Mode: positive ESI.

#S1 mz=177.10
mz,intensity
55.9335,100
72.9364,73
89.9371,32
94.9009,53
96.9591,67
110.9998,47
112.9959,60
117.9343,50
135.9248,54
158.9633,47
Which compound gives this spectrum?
Reads as inorganic or metal-containing ion. Eluted at 9.5 min.

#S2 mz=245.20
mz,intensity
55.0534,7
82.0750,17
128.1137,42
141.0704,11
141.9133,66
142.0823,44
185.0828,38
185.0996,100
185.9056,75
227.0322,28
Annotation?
Reads as inorganic or metal-containing ion. This scan alone may not settle the call. Eluted at 9.5 min.

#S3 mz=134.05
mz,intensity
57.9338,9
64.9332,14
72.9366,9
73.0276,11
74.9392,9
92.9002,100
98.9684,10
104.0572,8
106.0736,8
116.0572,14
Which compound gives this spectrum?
Reads as inorganic or metal-containing ion. This scan alone may not settle the call. Eluted at 9.0 min.

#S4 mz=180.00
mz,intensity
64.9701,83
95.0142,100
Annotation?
Reads as inorganic or metal-containing ion. This scan alone may not settle the call. Eluted at 9.5 min.

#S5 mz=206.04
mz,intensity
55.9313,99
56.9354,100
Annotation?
Reads as inorganic or metal-containing ion. This scan alone may not settle the call. Eluted at 9.2 min.

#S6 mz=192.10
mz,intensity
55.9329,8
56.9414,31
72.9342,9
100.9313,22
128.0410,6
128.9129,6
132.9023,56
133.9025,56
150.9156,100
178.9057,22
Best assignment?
Reads as inorganic or metal-containing ion. The spectrum may be mixed. Eluted at 9.3 min.

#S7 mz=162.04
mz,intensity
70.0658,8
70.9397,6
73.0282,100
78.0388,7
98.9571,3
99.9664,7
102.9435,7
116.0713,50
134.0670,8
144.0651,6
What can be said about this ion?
No confident formula. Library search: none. Eluted at 9.2 min.

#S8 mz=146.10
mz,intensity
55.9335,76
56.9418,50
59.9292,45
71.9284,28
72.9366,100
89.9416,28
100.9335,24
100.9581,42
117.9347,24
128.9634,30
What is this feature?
Reads as inorganic or metal-containing ion. Eluted at 9.5 min.

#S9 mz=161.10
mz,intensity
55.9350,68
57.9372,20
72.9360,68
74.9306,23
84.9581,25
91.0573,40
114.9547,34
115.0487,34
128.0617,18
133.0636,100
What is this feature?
Reads as inorganic or metal-containing ion. This scan alone may not settle the call. The spectrum may be mixed. Eluted at 9.2 min.

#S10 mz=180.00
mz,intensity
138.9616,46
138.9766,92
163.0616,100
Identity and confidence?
Reads as inorganic or metal-containing ion. This scan alone may not settle the call. Eluted at 9.2 min.

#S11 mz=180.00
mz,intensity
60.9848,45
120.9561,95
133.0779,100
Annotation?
Reads as inorganic or metal-containing ion. This scan alone may not settle the call. Eluted at 9.4 min.

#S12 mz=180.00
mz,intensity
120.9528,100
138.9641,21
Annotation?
Reads as inorganic or metal-containing ion. This scan alone may not settle the call. Eluted at 9.1 min.

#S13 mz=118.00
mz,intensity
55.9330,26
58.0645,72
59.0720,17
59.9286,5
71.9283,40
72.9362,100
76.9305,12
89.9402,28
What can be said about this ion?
Reads as inorganic or metal-containing ion. Eluted at 9.0 min.

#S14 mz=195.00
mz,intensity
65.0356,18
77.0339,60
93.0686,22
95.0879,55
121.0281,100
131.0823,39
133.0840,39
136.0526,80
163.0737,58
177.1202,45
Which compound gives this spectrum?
No confident formula. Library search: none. Eluted at 9.6 min.

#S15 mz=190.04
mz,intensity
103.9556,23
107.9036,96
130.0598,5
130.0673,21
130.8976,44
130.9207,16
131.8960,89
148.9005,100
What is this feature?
Reads as inorganic or metal-containing ion. Eluted at 9.4 min.

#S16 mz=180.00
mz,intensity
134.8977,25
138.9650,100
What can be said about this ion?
Reads as inorganic or metal-containing ion. This scan alone may not settle the call. Eluted at 9.3 min.

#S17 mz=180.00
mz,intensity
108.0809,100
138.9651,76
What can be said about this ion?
Reads as inorganic or metal-containing ion. This scan alone may not settle the call. Eluted at 9.2 min.

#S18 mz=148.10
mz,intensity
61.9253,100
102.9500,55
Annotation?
Reads as inorganic or metal-containing ion. This scan alone may not settle the call. Eluted at 9.2 min.

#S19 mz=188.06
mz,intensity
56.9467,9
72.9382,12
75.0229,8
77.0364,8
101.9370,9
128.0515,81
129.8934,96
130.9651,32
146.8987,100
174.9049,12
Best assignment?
Reads as inorganic or metal-containing ion. Eluted at 9.2 min.

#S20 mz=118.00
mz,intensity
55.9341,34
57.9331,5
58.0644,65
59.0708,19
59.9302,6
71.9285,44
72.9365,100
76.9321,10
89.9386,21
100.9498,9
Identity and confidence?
Reads as inorganic or metal-containing ion. Eluted at 9.6 min.

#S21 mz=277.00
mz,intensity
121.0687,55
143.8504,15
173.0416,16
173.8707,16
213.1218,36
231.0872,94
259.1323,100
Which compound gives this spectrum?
Reads as inorganic or metal-containing ion. This scan alone may not settle the call. Eluted at 9.4 min.

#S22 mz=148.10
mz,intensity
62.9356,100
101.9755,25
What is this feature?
Reads as inorganic or metal-containing ion. This scan alone may not settle the call. Eluted at 9.0 min.

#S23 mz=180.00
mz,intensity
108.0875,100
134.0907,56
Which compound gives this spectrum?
Reads as inorganic or metal-containing ion. This scan alone may not settle the call. Eluted at 9.4 min.

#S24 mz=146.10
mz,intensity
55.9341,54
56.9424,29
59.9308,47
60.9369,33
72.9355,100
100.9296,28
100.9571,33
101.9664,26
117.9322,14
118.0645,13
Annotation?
Reads as inorganic or metal-containing ion. Eluted at 9.0 min.

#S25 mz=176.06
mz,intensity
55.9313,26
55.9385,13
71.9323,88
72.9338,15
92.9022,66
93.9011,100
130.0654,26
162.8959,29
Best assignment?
Reads as inorganic or metal-containing ion. This scan alone may not settle the call. Eluted at 9.4 min.

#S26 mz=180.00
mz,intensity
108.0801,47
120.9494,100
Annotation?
Reads as inorganic or metal-containing ion. This scan alone may not settle the call. Eluted at 9.5 min.

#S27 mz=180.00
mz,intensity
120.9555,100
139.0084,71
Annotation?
Reads as inorganic or metal-containing ion. This scan alone may not settle the call. Eluted at 9.5 min.

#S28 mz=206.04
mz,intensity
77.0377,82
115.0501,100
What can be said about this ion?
Reads as inorganic or metal-containing ion. This scan alone may not settle the call. Eluted at 9.6 min.

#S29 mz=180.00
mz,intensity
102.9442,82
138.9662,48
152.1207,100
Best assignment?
Reads as inorganic or metal-containing ion. This scan alone may not settle the call. Eluted at 9.0 min.

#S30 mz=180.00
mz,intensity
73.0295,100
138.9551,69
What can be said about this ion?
Reads as inorganic or metal-containing ion. This scan alone may not settle the call. Eluted at 9.1 min.

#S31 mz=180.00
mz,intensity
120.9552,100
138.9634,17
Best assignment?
Reads as inorganic or metal-containing ion. This scan alone may not settle the call. Eluted at 9.3 min.

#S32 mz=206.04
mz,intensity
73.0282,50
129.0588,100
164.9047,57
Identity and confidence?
Reads as inorganic or metal-containing ion. This scan alone may not settle the call. Eluted at 9.2 min.

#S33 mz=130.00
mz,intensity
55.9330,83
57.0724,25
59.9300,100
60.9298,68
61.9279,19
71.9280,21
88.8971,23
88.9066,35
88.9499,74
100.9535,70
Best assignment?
Reads as inorganic or metal-containing ion. Eluted at 9.4 min.

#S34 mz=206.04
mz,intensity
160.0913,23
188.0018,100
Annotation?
Reads as inorganic or metal-containing ion. This scan alone may not settle the call. The spectrum may be mixed. Eluted at 9.0 min.

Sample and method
Sample origin: Mus musculus
Mass spectrometer: ABI Sciex 5600 TripleTOF
Preparation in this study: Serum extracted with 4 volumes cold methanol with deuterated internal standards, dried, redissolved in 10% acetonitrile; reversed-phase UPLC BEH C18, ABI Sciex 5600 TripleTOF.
Treatment: PCB126
Material: serum
Genotype: wild type
Run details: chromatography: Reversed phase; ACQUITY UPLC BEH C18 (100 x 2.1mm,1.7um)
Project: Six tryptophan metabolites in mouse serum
